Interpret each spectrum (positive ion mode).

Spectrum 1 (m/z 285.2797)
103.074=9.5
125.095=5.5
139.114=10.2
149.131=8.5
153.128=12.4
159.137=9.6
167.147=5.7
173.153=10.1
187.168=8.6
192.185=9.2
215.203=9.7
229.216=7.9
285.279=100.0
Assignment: Ion C18H37O2+, likely [M+H]+ of C18H36O2; structure open. Class: Fatty Acyls. It comes off at 581 s.
Fragment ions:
- m/z 149.131 C11H17+
- m/z 153.128 C10H17O+
- m/z 159.137 C9H19O2+
- m/z 173.153 C10H21O2+
- m/z 187.168 C11H23O2+ (loss of C7H14)
- m/z 229.216 C14H29O2+ (loss of C4H8)
- m/z 285.279 C18H37O2+ (precursor)
Structure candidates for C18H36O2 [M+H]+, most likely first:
- octan-2-yl decanoate, CCCCCCCCCC(=O)OC(C)CCCCCC (0.08)
- octyl decanoate, CCCCCCCCCC(=O)OCCCCCCCC (0.07)
- octan-3-yl decanoate, CCCCCCCCCC(=O)OC(CC)CCCCC (0.05)
- nonan-3-yl nonanoate, CCCCCCCCC(=O)OC(CC)CCCCCC (0.04)
- none of these (0.76)

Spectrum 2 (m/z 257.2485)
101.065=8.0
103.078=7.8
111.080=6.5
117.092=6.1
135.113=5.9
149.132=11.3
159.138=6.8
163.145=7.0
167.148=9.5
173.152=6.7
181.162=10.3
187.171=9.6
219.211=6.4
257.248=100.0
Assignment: Ion C16H33O2+, likely [M+H]+ of C16H32O2; structure open. It comes off at 522 s.

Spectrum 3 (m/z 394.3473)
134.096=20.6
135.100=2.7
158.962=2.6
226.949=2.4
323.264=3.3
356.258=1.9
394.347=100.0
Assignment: Likely DODPA, CC(C)(C)CC(C)(C)c1ccc(Nc2ccc(C(C)(C)CC(C)(C)C)cc2)cc1 (C28H43N, [M+H]+). Class: Benzene and substituted derivatives. This scan alone may not settle the call. It comes off at 659 s.
Fragment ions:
- m/z 134.096 C9H12N+
- m/z 394.347 C28H44N+ (precursor)
Structure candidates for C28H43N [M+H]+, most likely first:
- DODPA, CC(C)(C)CC(C)(C)c1ccc(Nc2ccc(C(C)(C)CC(C)(C)C)cc2)cc1 (0.75)
- CCC(C)CC(C)(C)c1ccc(Nc2ccc(C(C)(C)CC(C)(C)C)cc2)cc1 (0.04)
- none of these (0.21)

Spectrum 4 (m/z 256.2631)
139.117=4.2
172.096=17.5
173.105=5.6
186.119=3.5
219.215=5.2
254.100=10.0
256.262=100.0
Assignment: Best ion formula, uncertain: C16H34NO+. This scan alone may not settle the call. It comes off at 553 s.

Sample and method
Source: Cyanobacteria
Mass spectrometer: maXis
Data set: Cyanobacteria Plate 32 33 34
Repository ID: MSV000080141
